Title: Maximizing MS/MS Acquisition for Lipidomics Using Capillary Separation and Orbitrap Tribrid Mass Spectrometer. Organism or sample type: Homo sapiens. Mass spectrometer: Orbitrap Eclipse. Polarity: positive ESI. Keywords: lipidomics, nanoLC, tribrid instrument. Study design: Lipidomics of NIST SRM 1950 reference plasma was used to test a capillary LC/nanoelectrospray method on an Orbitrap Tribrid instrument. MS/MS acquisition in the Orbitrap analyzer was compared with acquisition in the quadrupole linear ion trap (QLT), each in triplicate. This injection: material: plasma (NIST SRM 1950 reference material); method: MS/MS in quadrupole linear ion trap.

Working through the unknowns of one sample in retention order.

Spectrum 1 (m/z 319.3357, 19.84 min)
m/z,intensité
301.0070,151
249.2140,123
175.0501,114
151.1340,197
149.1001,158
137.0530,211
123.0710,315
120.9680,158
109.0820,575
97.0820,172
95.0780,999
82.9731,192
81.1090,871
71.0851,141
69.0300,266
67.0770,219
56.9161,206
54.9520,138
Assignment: The ion is C23H43+. A better scan would help confirm this. Much of the strong signal is not assigned to this ion.

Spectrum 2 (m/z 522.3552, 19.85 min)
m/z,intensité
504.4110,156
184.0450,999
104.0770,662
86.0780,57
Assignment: Ion formula probably C26H53NO7P+.

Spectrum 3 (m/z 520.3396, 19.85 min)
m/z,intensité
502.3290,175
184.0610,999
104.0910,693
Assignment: Ion formula probably C26H51NO7P+. A better scan would help confirm this.

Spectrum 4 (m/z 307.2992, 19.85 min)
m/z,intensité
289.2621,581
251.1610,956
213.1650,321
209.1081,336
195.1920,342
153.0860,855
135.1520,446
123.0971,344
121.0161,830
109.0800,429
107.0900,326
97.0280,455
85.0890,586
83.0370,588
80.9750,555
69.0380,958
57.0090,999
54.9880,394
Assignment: The ion is C21H39O+. A better scan would help confirm this.

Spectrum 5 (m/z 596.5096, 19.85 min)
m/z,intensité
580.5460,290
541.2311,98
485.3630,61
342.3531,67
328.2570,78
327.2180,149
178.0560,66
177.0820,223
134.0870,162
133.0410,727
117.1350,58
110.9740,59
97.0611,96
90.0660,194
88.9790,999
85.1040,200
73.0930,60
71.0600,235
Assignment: The ion is C32H70NO8+. A better scan would help confirm this. Much of the strong signal is not assigned to this ion.

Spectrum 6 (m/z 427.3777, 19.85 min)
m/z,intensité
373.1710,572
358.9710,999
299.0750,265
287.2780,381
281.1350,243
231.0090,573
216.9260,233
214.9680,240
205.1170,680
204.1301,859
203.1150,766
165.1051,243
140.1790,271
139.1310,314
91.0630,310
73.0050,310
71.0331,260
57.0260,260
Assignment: The ion is C26H51O4+. A better scan would help confirm this. Much of the strong signal is not assigned to this ion.

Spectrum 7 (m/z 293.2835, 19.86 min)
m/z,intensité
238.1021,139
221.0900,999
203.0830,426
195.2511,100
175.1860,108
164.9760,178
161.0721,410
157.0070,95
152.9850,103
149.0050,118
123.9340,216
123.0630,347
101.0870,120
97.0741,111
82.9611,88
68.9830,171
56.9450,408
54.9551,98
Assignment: Formula: undetermined. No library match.

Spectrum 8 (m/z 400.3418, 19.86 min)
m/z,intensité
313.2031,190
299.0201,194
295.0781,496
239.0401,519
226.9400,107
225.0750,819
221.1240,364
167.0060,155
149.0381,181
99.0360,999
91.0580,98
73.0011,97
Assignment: Ion formula probably C23H46NO4+. Much of the strong signal is not assigned to this ion.

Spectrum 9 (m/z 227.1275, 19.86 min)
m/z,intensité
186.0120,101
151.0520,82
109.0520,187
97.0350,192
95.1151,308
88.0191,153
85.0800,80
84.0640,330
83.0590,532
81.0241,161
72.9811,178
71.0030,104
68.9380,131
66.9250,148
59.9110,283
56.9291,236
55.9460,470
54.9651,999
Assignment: The ion is C12H19O4+. A better scan would help confirm this. Much of the strong signal is not assigned to this ion.

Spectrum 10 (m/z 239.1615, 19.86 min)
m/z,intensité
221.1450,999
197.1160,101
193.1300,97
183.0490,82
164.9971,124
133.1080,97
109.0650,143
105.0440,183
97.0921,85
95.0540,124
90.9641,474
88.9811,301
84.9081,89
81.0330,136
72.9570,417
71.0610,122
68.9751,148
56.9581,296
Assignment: Formula: undetermined. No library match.

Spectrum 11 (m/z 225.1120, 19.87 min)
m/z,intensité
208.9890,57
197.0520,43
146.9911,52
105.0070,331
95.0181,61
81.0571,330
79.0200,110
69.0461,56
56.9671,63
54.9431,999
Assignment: The ion is C12H17O4+. A better scan would help confirm this.

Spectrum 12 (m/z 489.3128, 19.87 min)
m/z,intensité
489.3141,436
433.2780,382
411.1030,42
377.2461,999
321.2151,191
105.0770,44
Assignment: The ion is C29H46O4P+. A better scan would help confirm this.

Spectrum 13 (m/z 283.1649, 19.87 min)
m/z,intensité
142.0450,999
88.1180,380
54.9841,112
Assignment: Ion formula probably C14H23N2O4+. A better scan would help confirm this. Much of the strong signal is not assigned to this ion.

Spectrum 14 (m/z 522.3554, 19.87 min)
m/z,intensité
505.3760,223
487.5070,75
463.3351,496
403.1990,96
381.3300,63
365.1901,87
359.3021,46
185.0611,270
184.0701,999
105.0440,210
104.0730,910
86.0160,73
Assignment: Ion formula probably C26H53NO7P+. Much of the strong signal is not assigned to this ion.

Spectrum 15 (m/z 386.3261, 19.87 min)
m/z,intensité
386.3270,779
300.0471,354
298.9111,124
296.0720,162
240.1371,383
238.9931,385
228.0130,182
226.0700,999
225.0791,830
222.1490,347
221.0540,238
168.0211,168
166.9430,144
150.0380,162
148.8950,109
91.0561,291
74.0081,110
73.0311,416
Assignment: Formula: undetermined. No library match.

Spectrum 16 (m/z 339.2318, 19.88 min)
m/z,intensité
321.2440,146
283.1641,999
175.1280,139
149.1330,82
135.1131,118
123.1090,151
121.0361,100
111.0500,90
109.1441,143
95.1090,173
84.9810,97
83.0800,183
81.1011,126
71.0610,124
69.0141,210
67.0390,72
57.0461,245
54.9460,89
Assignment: The ion is C23H31O2+. A better scan would help confirm this.

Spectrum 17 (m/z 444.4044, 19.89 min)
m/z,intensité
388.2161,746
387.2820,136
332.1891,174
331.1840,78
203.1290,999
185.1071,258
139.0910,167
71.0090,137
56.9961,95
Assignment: The ion is C26H54NO4+. A better scan would help confirm this.

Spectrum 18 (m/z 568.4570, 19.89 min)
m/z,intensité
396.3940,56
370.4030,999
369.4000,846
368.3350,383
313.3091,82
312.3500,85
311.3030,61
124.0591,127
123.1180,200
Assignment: Ion formula probably C33H62NO6+. A better scan would help confirm this.

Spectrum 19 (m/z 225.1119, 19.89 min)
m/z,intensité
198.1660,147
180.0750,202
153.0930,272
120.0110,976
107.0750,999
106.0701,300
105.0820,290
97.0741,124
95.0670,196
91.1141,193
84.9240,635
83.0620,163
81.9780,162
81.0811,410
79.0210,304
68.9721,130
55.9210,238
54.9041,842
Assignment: The ion is C12H17O4+. A better scan would help confirm this. Much of the strong signal is not assigned to this ion.

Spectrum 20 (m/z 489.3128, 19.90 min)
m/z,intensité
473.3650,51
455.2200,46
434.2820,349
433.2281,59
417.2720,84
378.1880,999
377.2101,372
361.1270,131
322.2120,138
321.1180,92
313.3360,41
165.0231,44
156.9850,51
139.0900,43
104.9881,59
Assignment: The ion is C29H46O4P+. A better scan would help confirm this. Much of the strong signal is not assigned to this ion.

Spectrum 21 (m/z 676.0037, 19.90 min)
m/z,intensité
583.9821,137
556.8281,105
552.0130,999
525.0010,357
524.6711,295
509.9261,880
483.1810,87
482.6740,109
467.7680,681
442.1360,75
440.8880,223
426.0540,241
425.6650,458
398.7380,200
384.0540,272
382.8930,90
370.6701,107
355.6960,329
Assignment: Likely inorganic or metal-containing ion. Estimated probability 0.65.

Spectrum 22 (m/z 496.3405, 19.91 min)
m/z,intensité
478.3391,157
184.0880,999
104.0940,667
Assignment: Ion formula probably C24H51NO7P+. A better scan would help confirm this. Estimated probability 0.89.

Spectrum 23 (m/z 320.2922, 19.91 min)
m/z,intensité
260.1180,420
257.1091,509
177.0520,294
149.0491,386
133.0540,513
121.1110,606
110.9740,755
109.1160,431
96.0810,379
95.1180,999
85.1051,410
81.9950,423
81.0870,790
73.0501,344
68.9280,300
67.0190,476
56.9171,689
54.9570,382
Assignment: The ion is C19H39NNaO+. Another ion of the same compound would help confirm this.

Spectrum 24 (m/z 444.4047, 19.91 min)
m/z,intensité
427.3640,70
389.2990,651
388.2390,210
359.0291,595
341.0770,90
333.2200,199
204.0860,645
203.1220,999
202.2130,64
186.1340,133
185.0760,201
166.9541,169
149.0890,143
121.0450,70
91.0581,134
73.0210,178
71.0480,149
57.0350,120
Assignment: The ion is C26H54NO4+. A better scan would help confirm this. Much of the strong signal is not assigned to this ion.

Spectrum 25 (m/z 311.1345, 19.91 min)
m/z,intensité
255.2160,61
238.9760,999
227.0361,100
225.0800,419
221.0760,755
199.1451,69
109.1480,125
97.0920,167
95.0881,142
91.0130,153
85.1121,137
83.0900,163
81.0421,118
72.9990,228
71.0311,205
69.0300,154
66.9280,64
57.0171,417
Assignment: Likely siloxane background ion. A better scan would help confirm this. Estimated probability 0.93.
